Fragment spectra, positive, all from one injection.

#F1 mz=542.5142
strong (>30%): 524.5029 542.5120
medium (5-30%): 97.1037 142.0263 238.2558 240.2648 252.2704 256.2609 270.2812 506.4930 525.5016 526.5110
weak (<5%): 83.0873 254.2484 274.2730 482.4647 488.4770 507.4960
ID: The ion is C33H68NO4+. A better scan would help confirm this. It comes off at 7.8 min.

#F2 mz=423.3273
strong (>30%): 81.0725 165.0919 [C10H13O2+] 205.1234 [C13H17O2+]
medium (5-30%): 95.0860 [C7H11+] 109.1010 [C8H13+] 121.1021 [C9H13+] 123.1166 [C9H15+] 129.0713 [C10H9+] 137.1341 147.1163 164.0867 166.0953 179.1066 [C11H15O2+] 190.1023 203.1126 204.1824 216.1172 421.3398
ID: The ion is C29H43O2+. Likely class: Prenol lipids. A better scan would help confirm this. Estimated probability 0.95. It comes off at 7.9 min.
Chance of each structure: Vatiquinone, CC(C)=CCCC(C)=CCCC(C)=CCCC(C)(O)CCC1=C(C)C(=O)C(C)=C(C)C1=O as [M+H-H2O]+, p=0.29; CC(C)=CCCC(C)=CC=CC(C)=CCCC1(C)CCc2c(C)c(O)c(C)c(C)c2O1 as [M+H]+, p=0.09; something else, p=0.62

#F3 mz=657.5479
strong (>30%): 357.2796 [C24H37O2+]
medium (5-30%): 119.0869 [C9H11+] 133.1016 [C10H13+] 147.1198 161.1330 [C12H17+] 199.1331 [C11H19O3+] 201.1639 [C15H21+] 215.1800 [C16H23+] 265.2486 283.2631 358.2821 655.4807
weak (<5%): 121.1003 149.1327 [C11H17+] 163.1488 187.1478 275.2024 [C18H27O2+] 311.2962 [C20H39O2+]
ID: C42H73O5+; most likely C42H72O5 as [M+H]+. No structure assigned. Likely class: Steroids and steroid derivatives. Estimated probability 0.80. It comes off at 7.5 min.
Chance of each structure for C42H72O5 [M+H]+: CCCCCCCCC=CCCCCCCCC(=O)OC1CCC2(C)C(CCC3C2CC(O)C2(C)C(C(C)CCC(=O)O)CCC32)C1, p=0.30; CCCCCCCCC=CCCCCCCCC(=O)OC1CCC2(C)C(C1)CC(O)C1C2CCC2(C)C(C(C)CCC(=O)O)CCC12 (in silico), p=0.07; something else, p=0.63

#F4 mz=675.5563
strong (>30%): 357.2792 [C24H37O2+]
medium (5-30%): 265.2533 [C18H33O+] 283.2651 [C18H35O2+] 339.2675 358.2825
weak (<5%): 81.0708 133.1034 135.1176 [C10H15+] 149.1328 161.1327 195.1401 201.1638 221.1545 247.1679 261.1837 284.2667 311.2705 375.2890
ID: C42H75O6+; most likely C42H74O6 as [M+H]+. No structure assigned. Likely class: Steroids and steroid derivatives. Estimated probability 0.89. It comes off at 7.6 min.
Chance of each structure for C42H74O6 [M+H]+: CCCCCCC(O)CCCCCCCCCCC(=O)OC1CCC2(C)C(CCC3C2CC(O)C2(C)C(C(C)CCC(=O)O)CCC32)C1 (in silico), p=0.08; CCCCCCC(O)CCCCCCCCCCC(=O)OC1CCC2(C)C(C1)CC(O)C1C2CCC2(C)C(C(C)CCC(=O)O)CCC12 (in silico), p=0.06; something else, p=0.86

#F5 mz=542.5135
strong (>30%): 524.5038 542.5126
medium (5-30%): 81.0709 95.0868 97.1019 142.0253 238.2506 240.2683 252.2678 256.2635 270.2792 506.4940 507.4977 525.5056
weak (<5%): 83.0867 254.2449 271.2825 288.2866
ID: Ion formula probably C33H68NO4+. A better scan would help confirm this. It comes off at 7.8 min.

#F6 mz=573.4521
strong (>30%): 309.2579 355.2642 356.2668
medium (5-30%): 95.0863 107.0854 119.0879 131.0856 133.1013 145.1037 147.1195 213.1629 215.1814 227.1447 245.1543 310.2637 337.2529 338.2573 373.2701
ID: C36H61O5+; most likely C36H60O5 as [M+H]+. No structure assigned. It comes off at 7.6 min.

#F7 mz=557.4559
strong (>30%): 357.2800 [C24H37O2+] 358.2823
medium (5-30%): 93.0695 [C7H9+] 95.0864 [C7H11+] 121.1027 [C9H13+] 124.0892 135.1148 147.1181 [C11H15+] 149.1339 [C11H17+] 177.0517 215.1770 229.1918 247.1665 277.2204 355.2589 536.5046 554.5214 557.4636 [precursor]
ID: The ion is C36H61O4+. Likely class: Steroids and steroid derivatives. A better scan would help confirm this. Estimated probability 0.94. It comes off at 7.8 min.

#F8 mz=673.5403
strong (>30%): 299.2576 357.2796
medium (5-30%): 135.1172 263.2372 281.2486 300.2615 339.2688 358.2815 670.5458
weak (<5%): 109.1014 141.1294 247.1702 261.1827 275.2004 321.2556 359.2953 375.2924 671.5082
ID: Ion formula probably C42H73O6+. It comes off at 7.7 min.

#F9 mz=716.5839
strong (>30%): 416.3170 [C26H42NO3+]
medium (5-30%): 135.1176 [C10H15+] 283.2648 [C18H35O2+] 323.2732 341.2841 417.3194
weak (<5%): 76.0411 81.0715 109.1020 121.1025 [C9H13+] 149.1336 159.1181 161.1354 163.1499 173.1318 177.1284 342.2882 418.3220
ID: C44H78NO6+; most likely C44H77NO6 as [M+H]+. No structure assigned. Likely class: Steroids and steroid derivatives. Estimated probability 0.89. It comes off at 7.6 min.
Chance of each structure for C44H77NO6 [M+H]+: CCCCCCC(O)CCCCCCCCCCC(=O)OC1CCC2(C)C(CCC3C2CCC2(C)C(C(C)CCC(=O)NCC(=O)O)CCC32)C1 (in silico), p=0.17; something else, p=0.83

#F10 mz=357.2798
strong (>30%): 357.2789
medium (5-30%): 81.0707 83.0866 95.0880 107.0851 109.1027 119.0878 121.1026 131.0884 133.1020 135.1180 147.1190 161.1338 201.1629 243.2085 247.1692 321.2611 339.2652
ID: The ion is C24H37O2+. May be an in-source fragment. It comes off at 7.6 min.

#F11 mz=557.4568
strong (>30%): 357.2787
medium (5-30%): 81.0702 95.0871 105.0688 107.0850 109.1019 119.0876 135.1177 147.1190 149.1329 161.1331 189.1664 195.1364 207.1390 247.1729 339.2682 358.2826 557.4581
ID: The ion is C36H61O4+. It comes off at 7.8 min.

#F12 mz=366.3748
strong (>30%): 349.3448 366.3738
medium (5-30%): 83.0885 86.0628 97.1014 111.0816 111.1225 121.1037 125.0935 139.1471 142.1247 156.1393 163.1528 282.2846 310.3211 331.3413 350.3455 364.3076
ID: Ion formula probably C24H48NO+. A better scan would help confirm this. It comes off at 8.0 min.

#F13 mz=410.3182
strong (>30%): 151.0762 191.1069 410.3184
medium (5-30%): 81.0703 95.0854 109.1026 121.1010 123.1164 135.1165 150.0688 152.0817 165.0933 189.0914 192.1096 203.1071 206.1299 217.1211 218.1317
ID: By mass alone: 151.0762 C9H11O2+, 95.0854 C7H11+, 81.0703 C6H9+. It comes off at 7.6 min.

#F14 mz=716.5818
strong (>30%): 416.3168 [C26H42NO3+]
medium (5-30%): 76.0404 [C2H6NO2+] 135.1176 [C10H15+] 149.1325 [C11H17+] 213.1644 [C16H21+] 283.2652 [C18H35O2+] 323.2730 341.2856 [C24H37O+] 417.3186 418.3251
weak (<5%): 161.1344 163.1484 177.1284 177.1645 201.1643 342.2882 357.2785 359.2955
ID: C44H78NO6+; most likely C44H77NO6 as [M+H]+. No structure assigned. Likely class: Steroids and steroid derivatives. Estimated probability 0.88. It comes off at 7.6 min.
Chance of each structure for C44H77NO6 [M+H]+: CCCCCCC(O)CCCCCCCCCCC(=O)OC1CCC2(C)C(CCC3C2CCC2(C)C(C(C)CCC(=O)NCC(=O)O)CCC32)C1 (in silico), p=0.17; something else, p=0.83

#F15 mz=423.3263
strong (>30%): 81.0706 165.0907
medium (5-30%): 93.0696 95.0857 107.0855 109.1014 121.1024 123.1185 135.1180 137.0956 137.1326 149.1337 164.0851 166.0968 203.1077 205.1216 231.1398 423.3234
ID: The ion is C29H43O2+. It comes off at 7.9 min.

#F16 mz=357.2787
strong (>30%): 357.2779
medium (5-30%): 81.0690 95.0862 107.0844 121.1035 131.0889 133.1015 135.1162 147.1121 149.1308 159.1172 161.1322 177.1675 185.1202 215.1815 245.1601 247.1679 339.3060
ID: By mass alone: 159.1172 C12H15+, 133.1015 C10H13+, 95.0862 C7H11+. It comes off at 7.6 min.

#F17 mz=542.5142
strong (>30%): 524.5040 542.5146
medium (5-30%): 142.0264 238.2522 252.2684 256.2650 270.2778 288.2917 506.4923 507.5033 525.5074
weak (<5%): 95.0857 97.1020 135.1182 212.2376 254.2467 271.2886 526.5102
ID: The ion is C33H68NO4+. It comes off at 7.8 min.

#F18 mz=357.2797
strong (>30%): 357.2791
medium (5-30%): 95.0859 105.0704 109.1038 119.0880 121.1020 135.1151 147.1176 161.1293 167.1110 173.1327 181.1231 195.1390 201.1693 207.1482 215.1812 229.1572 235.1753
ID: The ion is C24H37O2+. May be an in-source fragment. It comes off at 7.6 min.

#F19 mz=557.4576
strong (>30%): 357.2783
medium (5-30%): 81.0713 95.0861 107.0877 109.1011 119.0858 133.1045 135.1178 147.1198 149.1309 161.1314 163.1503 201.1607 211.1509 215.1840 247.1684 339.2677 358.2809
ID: Ion formula probably C36H61O4+. This spectrum alone may not be enough to confirm it. It comes off at 7.8 min.

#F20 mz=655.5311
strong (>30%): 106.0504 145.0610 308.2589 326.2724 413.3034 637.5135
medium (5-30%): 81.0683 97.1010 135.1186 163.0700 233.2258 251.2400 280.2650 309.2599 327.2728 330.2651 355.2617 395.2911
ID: By mass alone: 145.0610 C5H9N2O3+, 106.0504 C3H8NO3+. It comes off at 7.9 min.

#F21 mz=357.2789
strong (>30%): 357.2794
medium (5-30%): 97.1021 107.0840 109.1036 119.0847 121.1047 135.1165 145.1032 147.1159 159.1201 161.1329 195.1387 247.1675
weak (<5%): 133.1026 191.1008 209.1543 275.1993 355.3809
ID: The ion is C24H37O2+. May be an in-source fragment. It comes off at 7.6 min.

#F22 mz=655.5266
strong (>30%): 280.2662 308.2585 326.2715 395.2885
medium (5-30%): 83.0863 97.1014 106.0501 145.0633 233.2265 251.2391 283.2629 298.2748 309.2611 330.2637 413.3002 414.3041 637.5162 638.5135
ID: C37H71N2O7+; most likely C37H70N2O7 as [M+H]+. No structure assigned. It comes off at 7.9 min.

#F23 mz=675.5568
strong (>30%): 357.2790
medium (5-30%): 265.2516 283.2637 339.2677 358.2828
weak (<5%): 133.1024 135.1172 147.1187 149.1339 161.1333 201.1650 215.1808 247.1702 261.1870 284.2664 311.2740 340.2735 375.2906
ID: C42H75O6+; most likely C42H74O6 as [M+H]+. No structure assigned. It comes off at 7.6 min.

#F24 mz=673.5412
strong (>30%): 299.2587 [C18H35O3+] 357.2793 [C24H37O2+]
medium (5-30%): 141.1277 [C9H17O+] 281.2483 [C18H33O2+] 300.2613 339.2707 [C24H35O+] 358.2843 671.5063
weak (<5%): 81.0722 95.0857 [C7H11+] 133.1015 135.1169 149.1356 163.1493 261.1858 [C17H25O2+] 263.2395 359.2926 670.5375
ID: [M+H]+ of C42H72O6; a weak lead is CCCCCCCCC=CCCCCCCCC(=O)OC1CCC2(C)C(C1)CC(O)C1C2CC(O)C2(C)C(C(C)CCC(=O)O)CCC12 or something close to it. Estimated probability 0.58. It comes off at 7.7 min.

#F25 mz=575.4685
strong (>30%): 357.2795 [C24H37O2+]
medium (5-30%): 81.0715 95.0854 [C7H11+] 119.0846 121.1030 123.1196 133.0998 135.1174 [C10H15+] 147.1194 161.1331 [C12H17+] 175.1474 187.1504 195.1395 [C12H19O2+] 211.1456 215.1787 247.1634 321.2555 358.2830
ID: Ion formula probably C36H63O5+. Estimated probability 0.60. It comes off at 7.8 min.
Chance of each structure for C36H62O5 [M+H]+: CCCCCCCCCCCC(=O)OC1CCC2(C)C(CCC3C2CC(O)C2(C)C(C(C)CCC(=O)O)CCC32)C1, p=0.14; something else, p=0.86

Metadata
Organism or sample type: Homo sapiens
Mass spectrometer: maXis
Study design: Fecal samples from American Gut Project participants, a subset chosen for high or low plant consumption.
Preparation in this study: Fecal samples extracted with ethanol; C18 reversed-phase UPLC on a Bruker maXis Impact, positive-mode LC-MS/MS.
Sample metadata: method: C18 RP-UPLC, Bruker maXis Impact, positive mode; extract: ethanol; material: feces
Dataset: AGP high/low plant consumption subset
MassIVE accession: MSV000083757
